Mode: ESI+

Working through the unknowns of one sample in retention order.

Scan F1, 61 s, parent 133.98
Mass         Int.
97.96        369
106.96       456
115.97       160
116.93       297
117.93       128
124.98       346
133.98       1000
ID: Likely inorganic or metal-containing ion. A better scan would help confirm this.

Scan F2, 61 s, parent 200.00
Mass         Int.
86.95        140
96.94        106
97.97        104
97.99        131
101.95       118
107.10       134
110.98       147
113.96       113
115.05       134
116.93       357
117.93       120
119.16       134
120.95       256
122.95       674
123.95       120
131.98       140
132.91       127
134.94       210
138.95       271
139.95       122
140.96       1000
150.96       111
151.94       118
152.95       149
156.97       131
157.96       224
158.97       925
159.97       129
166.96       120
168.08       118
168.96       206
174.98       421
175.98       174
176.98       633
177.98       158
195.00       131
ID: Likely inorganic or metal-containing ion.

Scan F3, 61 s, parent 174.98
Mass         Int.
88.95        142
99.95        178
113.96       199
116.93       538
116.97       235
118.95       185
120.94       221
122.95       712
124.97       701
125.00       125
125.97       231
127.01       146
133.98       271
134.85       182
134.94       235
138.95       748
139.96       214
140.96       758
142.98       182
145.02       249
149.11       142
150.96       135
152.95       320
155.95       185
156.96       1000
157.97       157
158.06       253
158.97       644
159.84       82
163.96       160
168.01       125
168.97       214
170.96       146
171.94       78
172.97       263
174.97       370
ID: Likely inorganic or metal-containing ion.

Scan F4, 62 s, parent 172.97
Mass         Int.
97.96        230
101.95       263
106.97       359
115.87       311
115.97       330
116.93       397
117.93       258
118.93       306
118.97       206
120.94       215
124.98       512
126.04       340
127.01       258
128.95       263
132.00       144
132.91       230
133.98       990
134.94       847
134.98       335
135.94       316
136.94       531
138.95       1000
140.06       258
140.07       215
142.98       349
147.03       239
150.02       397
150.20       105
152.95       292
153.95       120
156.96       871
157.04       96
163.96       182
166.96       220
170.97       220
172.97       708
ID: Likely inorganic or metal-containing ion.

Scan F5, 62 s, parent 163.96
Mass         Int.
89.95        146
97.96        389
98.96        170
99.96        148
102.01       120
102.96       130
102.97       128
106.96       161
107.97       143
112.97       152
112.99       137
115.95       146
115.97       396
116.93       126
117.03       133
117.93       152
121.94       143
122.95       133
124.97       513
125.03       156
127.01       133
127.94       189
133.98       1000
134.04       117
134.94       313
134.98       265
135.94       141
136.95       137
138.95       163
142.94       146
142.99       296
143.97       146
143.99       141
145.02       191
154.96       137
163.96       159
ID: Likely inorganic or metal-containing ion.

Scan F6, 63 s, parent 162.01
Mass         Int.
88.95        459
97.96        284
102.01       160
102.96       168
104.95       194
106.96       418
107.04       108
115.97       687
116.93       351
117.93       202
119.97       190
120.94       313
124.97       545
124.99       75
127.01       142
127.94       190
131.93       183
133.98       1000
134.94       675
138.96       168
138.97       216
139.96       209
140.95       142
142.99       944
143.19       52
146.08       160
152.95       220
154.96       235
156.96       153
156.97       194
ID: Likely inorganic or metal-containing ion.

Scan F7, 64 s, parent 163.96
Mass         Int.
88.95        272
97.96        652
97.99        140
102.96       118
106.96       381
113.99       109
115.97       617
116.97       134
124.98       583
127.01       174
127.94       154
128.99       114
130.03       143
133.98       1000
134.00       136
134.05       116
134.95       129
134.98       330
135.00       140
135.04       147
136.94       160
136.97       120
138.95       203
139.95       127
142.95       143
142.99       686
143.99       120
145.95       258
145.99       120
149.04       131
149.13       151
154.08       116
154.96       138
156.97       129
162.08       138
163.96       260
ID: Likely inorganic or metal-containing ion.

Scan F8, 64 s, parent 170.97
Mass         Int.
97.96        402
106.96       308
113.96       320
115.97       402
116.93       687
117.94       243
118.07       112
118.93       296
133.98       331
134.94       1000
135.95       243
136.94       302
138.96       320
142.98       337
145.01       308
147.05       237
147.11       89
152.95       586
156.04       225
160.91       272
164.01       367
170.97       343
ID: Likely inorganic or metal-containing ion.

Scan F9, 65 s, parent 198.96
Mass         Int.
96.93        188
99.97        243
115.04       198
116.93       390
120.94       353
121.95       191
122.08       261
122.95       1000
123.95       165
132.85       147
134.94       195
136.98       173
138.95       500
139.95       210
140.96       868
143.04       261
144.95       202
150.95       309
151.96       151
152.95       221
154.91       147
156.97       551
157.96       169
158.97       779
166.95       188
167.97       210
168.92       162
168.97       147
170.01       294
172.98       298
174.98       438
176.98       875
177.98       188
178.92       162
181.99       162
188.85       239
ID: Likely inorganic or metal-containing ion.

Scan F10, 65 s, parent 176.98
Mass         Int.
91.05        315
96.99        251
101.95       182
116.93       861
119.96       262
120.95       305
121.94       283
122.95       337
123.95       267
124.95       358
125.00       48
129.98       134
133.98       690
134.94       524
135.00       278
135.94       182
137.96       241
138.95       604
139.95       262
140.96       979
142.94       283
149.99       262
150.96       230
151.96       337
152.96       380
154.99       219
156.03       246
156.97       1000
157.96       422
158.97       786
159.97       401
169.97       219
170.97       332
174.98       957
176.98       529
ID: Likely inorganic or metal-containing ion.

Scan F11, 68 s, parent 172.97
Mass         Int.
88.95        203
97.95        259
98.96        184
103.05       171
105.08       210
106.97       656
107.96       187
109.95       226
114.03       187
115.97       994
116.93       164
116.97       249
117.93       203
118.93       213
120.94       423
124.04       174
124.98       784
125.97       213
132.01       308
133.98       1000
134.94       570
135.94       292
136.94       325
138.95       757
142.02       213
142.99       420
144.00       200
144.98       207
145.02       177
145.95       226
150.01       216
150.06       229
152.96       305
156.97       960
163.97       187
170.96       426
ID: Likely inorganic or metal-containing ion.

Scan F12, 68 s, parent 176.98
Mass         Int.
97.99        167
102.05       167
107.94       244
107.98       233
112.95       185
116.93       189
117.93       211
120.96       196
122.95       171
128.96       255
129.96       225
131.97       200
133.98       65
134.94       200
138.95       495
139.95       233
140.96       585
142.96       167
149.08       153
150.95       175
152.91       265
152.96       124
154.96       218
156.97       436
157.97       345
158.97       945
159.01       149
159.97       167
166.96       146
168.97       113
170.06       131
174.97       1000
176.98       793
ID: Likely inorganic or metal-containing ion.

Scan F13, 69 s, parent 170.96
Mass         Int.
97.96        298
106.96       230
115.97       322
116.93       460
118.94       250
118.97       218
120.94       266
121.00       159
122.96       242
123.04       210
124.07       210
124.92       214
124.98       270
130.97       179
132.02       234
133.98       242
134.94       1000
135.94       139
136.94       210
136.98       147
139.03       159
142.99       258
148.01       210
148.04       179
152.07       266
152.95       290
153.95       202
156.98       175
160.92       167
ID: Likely inorganic or metal-containing ion.

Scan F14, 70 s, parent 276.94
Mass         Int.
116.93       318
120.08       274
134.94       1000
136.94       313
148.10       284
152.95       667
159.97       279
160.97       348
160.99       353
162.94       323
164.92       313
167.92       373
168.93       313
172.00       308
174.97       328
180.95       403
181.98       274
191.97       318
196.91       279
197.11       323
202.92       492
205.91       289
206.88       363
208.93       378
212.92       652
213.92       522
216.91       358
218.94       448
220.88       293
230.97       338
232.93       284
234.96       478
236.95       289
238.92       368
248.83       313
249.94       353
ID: Likely inorganic or metal-containing ion.

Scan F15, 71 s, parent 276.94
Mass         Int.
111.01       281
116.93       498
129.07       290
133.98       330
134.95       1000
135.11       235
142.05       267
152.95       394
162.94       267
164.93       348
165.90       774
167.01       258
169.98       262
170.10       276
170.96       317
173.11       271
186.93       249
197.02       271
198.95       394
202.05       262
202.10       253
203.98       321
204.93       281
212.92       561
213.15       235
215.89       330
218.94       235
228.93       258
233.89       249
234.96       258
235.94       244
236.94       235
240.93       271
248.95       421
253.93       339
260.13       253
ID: Likely inorganic or metal-containing ion.
